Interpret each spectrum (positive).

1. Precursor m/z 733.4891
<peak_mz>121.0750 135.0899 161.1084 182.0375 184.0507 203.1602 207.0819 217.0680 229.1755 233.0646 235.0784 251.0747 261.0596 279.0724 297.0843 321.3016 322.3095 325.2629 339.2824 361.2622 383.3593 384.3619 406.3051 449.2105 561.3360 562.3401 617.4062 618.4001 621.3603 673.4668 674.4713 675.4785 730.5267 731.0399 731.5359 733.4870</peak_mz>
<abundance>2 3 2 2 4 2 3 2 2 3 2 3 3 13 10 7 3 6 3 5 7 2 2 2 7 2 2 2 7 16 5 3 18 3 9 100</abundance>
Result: Mass differences fit C2H4O2 to 673.4668. No confident formula. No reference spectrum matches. RT 594 s.

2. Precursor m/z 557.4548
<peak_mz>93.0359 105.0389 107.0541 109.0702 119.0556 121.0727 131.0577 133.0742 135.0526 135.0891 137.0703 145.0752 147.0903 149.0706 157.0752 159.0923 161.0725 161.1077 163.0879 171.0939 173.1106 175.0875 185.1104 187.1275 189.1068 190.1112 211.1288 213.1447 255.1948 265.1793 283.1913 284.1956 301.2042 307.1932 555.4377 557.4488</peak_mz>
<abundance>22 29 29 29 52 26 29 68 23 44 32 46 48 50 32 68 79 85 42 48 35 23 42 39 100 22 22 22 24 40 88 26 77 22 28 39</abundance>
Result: Fragments with one fitting formula: 161.1077 C10H13N2+. No confident formula. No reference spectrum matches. RT 614 s.

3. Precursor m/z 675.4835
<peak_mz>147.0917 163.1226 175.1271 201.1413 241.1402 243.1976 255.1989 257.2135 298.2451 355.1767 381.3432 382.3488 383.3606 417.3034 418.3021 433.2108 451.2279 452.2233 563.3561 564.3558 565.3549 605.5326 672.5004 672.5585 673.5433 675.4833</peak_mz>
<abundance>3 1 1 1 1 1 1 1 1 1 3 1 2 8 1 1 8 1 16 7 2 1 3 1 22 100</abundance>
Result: Fragments with one fitting formula: 163.1226 C10H15N2+, 147.0917 C9H11N2+. No confident formula. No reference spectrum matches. RT 627 s.

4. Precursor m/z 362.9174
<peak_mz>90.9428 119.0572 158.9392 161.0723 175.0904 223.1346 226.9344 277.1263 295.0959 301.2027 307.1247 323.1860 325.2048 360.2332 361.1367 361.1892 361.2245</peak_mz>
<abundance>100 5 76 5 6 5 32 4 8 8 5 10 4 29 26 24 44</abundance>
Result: Reads as inorganic or metal-containing ion. Confidence 0.80. RT 726 s.

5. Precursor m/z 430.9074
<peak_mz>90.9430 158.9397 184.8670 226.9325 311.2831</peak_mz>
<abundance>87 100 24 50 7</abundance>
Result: Reads as inorganic or metal-containing ion. Confidence 0.80. RT 734 s.

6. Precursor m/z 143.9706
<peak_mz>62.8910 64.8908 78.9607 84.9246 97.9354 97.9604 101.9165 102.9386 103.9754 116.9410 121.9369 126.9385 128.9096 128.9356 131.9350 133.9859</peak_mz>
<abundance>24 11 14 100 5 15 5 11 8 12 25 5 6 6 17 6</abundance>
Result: Reads as inorganic or metal-containing ion. Confidence 0.80. RT 741 s.

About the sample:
Source: Sarcophyton glaucum
Mass spectrometer: maXis
This injection: method: C18 reverse phase, ESI positive, maXis; setting: marine, 5-30 m depth; extract: dichloromethane-methanol (1:1); material: soft coral, dried
Title: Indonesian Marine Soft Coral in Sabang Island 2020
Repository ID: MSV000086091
